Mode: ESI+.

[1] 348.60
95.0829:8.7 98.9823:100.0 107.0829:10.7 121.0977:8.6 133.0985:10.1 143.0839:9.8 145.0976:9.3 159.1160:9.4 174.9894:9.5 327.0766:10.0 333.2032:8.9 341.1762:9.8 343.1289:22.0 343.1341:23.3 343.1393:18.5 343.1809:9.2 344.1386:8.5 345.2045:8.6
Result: Small ions: 145.0976 C6H13N2O2+, 121.0977 C4H13N2O2+. RT = 703 s

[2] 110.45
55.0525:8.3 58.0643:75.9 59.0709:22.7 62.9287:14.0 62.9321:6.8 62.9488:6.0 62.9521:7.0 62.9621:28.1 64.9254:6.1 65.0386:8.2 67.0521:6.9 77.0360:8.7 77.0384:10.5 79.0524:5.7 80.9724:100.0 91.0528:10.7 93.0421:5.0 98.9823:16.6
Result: Not annotated. RT = 703 s

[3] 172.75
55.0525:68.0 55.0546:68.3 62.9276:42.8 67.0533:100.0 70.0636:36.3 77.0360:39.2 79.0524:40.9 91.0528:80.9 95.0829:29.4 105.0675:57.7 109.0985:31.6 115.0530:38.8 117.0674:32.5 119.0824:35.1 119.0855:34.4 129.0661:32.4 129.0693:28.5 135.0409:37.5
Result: Unknown. RT = 703 s

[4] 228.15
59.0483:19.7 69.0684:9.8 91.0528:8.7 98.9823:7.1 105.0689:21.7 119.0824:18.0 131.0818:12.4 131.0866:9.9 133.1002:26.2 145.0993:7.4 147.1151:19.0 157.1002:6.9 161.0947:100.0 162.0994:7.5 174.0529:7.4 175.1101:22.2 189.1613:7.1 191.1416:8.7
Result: No confident match or formula. RT = 703 s

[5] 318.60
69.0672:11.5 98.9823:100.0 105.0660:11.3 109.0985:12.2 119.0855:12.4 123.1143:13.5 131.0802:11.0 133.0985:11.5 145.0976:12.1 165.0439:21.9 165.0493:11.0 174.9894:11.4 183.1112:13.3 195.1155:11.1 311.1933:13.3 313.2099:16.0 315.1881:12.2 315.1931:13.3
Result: Small ions: 105.0660 C3H9N2O2+. RT = 703 s

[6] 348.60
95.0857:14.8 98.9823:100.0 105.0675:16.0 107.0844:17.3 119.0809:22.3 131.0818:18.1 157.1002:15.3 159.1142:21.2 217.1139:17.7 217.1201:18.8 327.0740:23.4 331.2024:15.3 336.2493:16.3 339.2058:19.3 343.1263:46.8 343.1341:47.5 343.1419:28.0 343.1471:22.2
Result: Small ions: 131.0818 C5H11N2O2+, 95.0857 C7H11+. RT = 703 s

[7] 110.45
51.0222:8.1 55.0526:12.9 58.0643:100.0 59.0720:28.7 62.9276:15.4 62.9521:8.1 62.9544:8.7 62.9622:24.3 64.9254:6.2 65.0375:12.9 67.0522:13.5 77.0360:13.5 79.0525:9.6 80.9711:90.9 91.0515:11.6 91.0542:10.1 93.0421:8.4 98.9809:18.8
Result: Unassigned. RT = 704 s

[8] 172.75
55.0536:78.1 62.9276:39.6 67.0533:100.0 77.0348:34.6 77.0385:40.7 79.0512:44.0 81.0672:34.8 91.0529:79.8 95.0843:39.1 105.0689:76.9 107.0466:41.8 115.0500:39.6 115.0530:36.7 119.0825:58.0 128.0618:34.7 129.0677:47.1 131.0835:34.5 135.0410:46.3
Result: No confident match or formula. RT = 704 s

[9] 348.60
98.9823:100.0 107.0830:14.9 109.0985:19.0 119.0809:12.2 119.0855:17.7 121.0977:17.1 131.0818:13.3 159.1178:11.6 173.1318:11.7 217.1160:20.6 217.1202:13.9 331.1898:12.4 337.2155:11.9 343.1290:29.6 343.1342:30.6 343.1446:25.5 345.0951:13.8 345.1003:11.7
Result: Small ions: 131.0818 C5H11N2O2+, 119.0855 C9H11+. RT = 704 s

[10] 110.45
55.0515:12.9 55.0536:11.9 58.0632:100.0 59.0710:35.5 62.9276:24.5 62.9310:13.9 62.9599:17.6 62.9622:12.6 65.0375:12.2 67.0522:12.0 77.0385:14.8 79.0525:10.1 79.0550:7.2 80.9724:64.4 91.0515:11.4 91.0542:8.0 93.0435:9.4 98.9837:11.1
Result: Unknown. RT = 705 s

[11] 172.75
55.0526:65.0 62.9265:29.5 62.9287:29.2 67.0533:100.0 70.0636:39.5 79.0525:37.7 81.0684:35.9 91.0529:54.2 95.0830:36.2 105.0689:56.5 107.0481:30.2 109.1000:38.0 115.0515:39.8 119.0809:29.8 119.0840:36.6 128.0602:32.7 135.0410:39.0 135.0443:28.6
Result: Not annotated. RT = 705 s

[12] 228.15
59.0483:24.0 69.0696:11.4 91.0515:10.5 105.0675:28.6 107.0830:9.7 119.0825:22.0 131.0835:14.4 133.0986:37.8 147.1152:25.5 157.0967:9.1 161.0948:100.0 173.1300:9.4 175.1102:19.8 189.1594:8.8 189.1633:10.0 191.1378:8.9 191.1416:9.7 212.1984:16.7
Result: Small ions: 69.0696 C5H9+. RT = 705 s

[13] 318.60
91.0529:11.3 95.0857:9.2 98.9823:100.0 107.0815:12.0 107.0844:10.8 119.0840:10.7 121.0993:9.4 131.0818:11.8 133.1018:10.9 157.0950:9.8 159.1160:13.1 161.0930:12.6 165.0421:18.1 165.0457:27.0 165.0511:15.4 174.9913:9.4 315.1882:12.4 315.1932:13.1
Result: Small ions: 107.0815 C3H11N2O2+, 95.0857 C7H11+. RT = 705 s

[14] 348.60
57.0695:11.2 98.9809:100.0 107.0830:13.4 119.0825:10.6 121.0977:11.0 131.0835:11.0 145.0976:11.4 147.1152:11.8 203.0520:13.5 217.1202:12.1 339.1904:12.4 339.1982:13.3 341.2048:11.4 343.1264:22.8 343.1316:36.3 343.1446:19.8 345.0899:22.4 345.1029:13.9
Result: Small ions: 145.0976 C6H13N2O2+, 57.0695 C4H9+. RT = 705 s

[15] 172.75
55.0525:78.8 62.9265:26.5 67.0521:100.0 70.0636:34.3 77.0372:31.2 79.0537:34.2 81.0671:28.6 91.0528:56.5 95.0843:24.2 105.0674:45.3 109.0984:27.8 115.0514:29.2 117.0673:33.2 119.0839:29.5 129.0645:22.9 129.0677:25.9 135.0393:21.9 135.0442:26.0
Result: Unknown. RT = 705 s

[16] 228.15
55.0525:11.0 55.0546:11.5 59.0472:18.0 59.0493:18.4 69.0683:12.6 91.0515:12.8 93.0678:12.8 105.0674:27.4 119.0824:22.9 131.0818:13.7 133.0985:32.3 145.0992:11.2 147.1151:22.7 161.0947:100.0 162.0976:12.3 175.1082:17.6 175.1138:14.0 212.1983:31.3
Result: Small ions: 55.0546 C4H7+. RT = 705 s

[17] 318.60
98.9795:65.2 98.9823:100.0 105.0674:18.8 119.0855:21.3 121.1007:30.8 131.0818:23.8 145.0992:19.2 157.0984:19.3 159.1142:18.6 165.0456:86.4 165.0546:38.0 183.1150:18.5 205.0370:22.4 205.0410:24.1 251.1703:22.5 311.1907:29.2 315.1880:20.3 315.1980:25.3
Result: Unknown. RT = 706 s

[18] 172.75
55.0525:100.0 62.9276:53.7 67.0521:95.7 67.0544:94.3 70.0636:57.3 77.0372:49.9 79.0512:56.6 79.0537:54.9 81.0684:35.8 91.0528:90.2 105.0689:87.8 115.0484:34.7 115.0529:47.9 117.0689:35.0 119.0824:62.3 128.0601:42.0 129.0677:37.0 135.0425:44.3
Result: No annotation. RT = 706 s

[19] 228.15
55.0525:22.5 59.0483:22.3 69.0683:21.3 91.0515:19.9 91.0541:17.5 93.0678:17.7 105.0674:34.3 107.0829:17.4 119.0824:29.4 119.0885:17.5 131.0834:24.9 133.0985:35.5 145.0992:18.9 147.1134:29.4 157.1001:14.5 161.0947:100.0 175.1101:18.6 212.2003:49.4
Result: Small ions: 91.0541 C7H7+. Often a marker: 91.0541 (benzyl or tropylium); isomers are possible. RT = 706 s

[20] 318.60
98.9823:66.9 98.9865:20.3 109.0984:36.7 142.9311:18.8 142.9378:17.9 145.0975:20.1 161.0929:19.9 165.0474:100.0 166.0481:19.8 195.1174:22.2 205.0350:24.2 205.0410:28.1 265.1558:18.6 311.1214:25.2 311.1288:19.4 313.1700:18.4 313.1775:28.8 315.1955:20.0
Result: Unknown. RT = 706 s

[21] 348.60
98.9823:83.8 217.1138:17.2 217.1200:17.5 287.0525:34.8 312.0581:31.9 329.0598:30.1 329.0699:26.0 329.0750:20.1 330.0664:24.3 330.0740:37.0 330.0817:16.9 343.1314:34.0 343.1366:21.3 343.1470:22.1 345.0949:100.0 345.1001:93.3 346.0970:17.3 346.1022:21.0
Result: Unknown. RT = 706 s

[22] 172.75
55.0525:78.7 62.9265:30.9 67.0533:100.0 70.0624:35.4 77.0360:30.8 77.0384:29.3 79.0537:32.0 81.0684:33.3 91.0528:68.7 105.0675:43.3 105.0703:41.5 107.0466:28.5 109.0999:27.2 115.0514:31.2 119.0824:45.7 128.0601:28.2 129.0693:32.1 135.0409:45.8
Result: Unknown. RT = 707 s

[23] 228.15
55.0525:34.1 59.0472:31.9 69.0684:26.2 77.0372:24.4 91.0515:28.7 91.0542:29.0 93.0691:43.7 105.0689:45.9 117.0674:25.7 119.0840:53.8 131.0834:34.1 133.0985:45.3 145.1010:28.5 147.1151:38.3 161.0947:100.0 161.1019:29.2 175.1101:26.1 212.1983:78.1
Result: Small ions: 145.1010 C11H13+, 91.0542 C7H7+. Often a marker: 91.0542 (benzyl or tropylium); isomers are possible. RT = 707 s

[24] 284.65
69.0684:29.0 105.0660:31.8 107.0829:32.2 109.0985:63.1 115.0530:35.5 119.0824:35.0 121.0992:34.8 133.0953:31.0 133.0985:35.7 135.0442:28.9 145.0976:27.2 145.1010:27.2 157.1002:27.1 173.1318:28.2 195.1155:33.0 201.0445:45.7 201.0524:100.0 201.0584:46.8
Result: Unknown. RT = 707 s

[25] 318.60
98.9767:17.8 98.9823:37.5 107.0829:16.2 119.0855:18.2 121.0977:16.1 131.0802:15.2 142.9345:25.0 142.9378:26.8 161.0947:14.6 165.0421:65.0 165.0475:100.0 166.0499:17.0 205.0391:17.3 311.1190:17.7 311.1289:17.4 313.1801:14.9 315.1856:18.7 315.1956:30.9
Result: Unknown. RT = 707 s

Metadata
Source given for the study: Water
Material: river water passive sampler extract
Method: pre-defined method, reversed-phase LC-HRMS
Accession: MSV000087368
